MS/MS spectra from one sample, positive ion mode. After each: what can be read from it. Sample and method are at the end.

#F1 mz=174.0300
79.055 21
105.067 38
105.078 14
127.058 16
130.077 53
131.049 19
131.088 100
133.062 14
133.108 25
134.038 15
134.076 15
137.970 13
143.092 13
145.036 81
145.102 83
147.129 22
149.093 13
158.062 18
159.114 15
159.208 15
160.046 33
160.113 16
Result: Unknown. Eluted at 6.0 min.

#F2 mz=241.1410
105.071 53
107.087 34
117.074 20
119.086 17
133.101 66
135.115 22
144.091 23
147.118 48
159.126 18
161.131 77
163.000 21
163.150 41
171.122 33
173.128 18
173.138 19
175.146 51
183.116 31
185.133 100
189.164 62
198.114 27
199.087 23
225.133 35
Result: Small ions: 133.101 C10H13+. Eluted at 6.2 min.

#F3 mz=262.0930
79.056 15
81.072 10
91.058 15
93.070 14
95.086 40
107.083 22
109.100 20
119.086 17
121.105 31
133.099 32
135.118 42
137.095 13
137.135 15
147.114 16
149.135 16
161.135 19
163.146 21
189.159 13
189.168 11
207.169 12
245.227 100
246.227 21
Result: Tentative composition C10H16NO7+. This spectrum alone may not be enough to confirm it. Eluted at 6.2 min.

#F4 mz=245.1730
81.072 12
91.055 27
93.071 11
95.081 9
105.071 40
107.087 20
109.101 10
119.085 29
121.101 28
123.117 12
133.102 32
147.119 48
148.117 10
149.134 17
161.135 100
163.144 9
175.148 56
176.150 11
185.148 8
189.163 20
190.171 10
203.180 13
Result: Small ions: 123.117 C9H15+, 109.101 C8H13+. Eluted at 6.2 min.

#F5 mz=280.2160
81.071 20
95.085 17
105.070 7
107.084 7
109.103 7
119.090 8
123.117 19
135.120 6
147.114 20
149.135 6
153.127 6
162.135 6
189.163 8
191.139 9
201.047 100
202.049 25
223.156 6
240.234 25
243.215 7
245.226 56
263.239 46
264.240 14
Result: No annotation. Eluted at 6.2 min.

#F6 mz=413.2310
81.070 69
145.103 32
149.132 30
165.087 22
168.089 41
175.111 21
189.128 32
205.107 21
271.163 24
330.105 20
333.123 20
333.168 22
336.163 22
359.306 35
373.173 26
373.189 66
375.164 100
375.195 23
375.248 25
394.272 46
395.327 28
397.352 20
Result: Tentative composition C23H34NaO5+. A better scan would help confirm this. Eluted at 6.2 min.

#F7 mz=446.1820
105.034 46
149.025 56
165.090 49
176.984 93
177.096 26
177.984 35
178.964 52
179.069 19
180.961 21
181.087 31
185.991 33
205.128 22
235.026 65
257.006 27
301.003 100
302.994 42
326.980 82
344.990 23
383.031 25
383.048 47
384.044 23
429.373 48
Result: Tentative composition C23H28NO8+. A better scan would help confirm this. Much of the strong signal is not assigned to this ion. Eluted at 6.3 min.

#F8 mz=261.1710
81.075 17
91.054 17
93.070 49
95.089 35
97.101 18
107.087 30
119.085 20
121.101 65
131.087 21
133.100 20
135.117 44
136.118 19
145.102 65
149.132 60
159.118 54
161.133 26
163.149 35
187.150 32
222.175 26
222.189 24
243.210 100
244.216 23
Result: No confident match or formula. Eluted at 6.3 min.

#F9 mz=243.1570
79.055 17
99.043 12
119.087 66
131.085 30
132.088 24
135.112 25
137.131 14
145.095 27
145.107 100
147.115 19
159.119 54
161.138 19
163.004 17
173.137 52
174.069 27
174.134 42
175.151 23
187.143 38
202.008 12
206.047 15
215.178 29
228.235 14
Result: Not annotated. Eluted at 6.3 min.

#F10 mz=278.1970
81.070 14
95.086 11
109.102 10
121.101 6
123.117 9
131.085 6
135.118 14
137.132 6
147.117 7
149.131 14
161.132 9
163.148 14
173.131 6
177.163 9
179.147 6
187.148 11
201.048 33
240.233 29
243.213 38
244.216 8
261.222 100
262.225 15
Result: Tentative composition C13H28NO5+. This spectrum alone may not be enough to confirm it. Much of the strong signal is not assigned to this ion. Eluted at 6.3 min.

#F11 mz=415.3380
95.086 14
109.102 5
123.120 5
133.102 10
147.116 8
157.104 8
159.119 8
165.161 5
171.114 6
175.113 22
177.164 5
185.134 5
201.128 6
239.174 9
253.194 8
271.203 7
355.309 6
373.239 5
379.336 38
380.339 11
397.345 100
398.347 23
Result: Small ions: 133.102 C10H13+, 109.102 C8H13+, 95.086 C7H11+. Eluted at 6.4 min.

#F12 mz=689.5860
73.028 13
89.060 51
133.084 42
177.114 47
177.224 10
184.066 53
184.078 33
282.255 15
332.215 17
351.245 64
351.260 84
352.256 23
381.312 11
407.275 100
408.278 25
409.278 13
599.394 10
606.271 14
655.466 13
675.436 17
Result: Small ions: 89.060 C4H9O2+, 73.028 C3H5O2+. Eluted at 6.4 min.

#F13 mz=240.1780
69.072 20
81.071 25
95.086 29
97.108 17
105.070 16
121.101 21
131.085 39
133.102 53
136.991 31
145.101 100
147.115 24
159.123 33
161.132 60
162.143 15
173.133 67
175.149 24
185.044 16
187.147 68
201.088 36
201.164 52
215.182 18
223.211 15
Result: Small ions: 95.086 C7H11+, 81.071 C6H9+. Eluted at 6.4 min.

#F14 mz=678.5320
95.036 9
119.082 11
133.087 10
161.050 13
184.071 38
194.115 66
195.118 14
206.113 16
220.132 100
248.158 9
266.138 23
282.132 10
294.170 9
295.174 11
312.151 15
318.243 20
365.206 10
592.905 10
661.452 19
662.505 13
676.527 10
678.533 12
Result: Small ions: 133.087 C6H13O3+, 119.082 C4H11N2O2+. Eluted at 6.4 min.

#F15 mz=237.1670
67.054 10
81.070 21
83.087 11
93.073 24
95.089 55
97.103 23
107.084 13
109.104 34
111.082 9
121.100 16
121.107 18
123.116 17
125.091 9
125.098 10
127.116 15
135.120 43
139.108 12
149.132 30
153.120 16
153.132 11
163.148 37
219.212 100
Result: Small ions: 163.148 C12H19+, 81.070 C6H9+, 67.054 C5H7+. Eluted at 6.5 min.

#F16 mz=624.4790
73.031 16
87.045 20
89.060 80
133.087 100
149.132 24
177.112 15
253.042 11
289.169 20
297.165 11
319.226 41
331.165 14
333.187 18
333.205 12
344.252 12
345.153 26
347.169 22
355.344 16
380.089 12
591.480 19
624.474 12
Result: Small ions: 149.132 C11H17+, 133.087 C6H13O3+, 89.060 C4H9O2+. Eluted at 6.5 min.

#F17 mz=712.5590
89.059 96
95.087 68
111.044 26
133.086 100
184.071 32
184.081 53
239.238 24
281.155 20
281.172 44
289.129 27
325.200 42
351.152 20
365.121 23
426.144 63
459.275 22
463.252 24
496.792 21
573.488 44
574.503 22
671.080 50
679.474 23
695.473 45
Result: Small ions: 133.086 C6H13O3+, 111.044 C6H7O2+, 89.059 C4H9O2+. Eluted at 6.5 min.

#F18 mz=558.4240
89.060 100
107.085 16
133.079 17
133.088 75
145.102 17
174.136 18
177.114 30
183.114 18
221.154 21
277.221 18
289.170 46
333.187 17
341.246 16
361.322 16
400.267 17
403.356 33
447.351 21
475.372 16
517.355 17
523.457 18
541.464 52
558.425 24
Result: Small ions: 145.102 C11H13+, 89.060 C4H9O2+. Eluted at 6.5 min.

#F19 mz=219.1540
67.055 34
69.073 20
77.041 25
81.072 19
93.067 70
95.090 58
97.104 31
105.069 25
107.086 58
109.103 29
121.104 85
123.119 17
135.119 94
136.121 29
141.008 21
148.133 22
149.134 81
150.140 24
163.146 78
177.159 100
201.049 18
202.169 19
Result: No confident match or formula. Eluted at 6.5 min.

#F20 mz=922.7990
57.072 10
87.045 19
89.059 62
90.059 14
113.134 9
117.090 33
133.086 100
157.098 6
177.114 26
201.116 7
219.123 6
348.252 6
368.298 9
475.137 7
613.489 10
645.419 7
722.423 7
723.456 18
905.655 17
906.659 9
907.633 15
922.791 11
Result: Small ions: 133.086 C6H13O3+, 87.045 C4H7O2+. Eluted at 6.5 min.

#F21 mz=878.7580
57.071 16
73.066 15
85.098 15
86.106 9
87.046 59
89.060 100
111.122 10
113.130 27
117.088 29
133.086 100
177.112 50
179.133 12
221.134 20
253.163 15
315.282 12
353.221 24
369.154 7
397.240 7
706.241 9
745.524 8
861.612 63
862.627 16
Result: Small ions: 89.060 C4H9O2+, 73.066 C4H9O+. Eluted at 6.6 min.

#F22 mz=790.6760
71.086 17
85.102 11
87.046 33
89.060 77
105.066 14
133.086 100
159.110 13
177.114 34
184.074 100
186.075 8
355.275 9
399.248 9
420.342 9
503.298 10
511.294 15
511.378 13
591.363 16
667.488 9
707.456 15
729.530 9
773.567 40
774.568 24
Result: Small ions: 133.086 C6H13O3+, 105.066 C3H9N2O2+, 89.060 C4H9O2+, 71.086 C5H11+. Eluted at 6.6 min.

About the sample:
Organism: Lecanicillium psalliotae
Mass spectrometer: Xevo TQ MS
Strain: H35
Medium: white rice
Project: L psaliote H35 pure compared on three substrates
